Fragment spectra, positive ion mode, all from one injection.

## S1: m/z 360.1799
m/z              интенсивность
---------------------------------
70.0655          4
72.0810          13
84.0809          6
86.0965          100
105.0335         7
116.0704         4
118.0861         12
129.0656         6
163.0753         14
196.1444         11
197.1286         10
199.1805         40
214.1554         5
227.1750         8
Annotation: Ion formula probably C20H26NO5+. The call may need more than this one scan. Confidence 0.63. RT = 86 s.
Peaks:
105.0335: C7H5O+
163.0753: C10H11O2+

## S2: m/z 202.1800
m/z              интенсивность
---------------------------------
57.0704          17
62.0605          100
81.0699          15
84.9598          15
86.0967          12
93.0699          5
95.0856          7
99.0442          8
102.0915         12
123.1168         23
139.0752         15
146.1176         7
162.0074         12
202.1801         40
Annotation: Likely 4-Hydroxy-1-(2-hydroxyethyl)-2,2,6,6-tetramethylpiperidine, CC1(C)CC(O)CC(C)(C)N1CCO (C11H23NO2, [M+H]+). Confidence 0.80. RT = 87 s.
Chance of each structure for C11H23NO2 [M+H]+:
0.80 4-Hydroxy-1-(2-hydroxyethyl)-2,2,6,6-tetramethylpiperidine, CC1(C)CC(O)CC(C)(C)N1CCO
0.20 none of these
Peaks:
57.0704: C4H9+
62.0605: C2H8NO+
81.0699: C6H9+
86.0967: C5H12N+
93.0699: C7H9+
95.0856: C7H11+
99.0442: C5H7O2+
102.0915: C5H12NO+
123.1168: C9H15+
146.1176: C7H16NO2+
202.1801: precursor

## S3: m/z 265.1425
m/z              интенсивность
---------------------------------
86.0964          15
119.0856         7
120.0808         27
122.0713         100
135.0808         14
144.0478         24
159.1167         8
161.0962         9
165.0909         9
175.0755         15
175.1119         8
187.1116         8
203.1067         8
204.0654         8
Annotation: Low-mass fragments fit 159.1167 C12H15+, 135.0808 C9H11O+, 120.0808 C8H10N+, 119.0856 C9H11+, 86.0964 C5H12N+. No formula scored well. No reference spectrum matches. RT = 87 s

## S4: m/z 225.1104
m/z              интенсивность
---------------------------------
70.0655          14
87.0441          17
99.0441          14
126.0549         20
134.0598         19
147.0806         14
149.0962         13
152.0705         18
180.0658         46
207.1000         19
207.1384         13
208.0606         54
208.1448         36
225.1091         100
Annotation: Precursor loses H2O to 207.1000. Low-mass fragments fit 149.0962 C10H13O+, 87.0441 C4H7O2+, 70.0655 C4H8N+. No formula scored well. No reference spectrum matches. RT = 87 s

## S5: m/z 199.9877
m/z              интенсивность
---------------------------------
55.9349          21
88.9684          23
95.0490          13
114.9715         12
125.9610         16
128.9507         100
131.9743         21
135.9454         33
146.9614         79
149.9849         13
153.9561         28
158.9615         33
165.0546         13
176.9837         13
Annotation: Reads as inorganic or metal-containing ion. Confidence 0.80. RT = 86 s

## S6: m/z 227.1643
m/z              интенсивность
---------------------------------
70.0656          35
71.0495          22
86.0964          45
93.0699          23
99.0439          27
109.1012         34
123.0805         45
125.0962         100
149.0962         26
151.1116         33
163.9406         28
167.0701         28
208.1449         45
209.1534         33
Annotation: Precursor loses H2O to 209.1534. Low-mass fragments fit 125.0962 C8H13O+, 123.0805 C8H11O+, 109.1012 C8H13+, 93.0699 C7H9+, 71.0495 C4H7O+. No formula scored well. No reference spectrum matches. RT = 87 s

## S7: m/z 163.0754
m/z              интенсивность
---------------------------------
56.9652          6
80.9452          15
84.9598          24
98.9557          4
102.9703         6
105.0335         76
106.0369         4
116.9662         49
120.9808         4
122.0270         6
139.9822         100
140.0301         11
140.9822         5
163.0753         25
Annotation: The ion is C10H11O2+. Some main peaks are unassigned, so the spectrum may be mixed. RT = 88 s

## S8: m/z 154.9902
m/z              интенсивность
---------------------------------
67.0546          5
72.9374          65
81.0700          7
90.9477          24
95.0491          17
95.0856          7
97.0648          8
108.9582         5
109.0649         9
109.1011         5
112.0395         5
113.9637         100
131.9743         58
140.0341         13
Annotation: Reads as inorganic or metal-containing ion. Confidence 0.80. RT = 88 s

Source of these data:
Organism: Homo sapiens
Acquired on: Q Exactive
Sample: dose: 10 mg feces; material: feces; method: C18 RP-UHPLC Q Exactive positive
Dataset: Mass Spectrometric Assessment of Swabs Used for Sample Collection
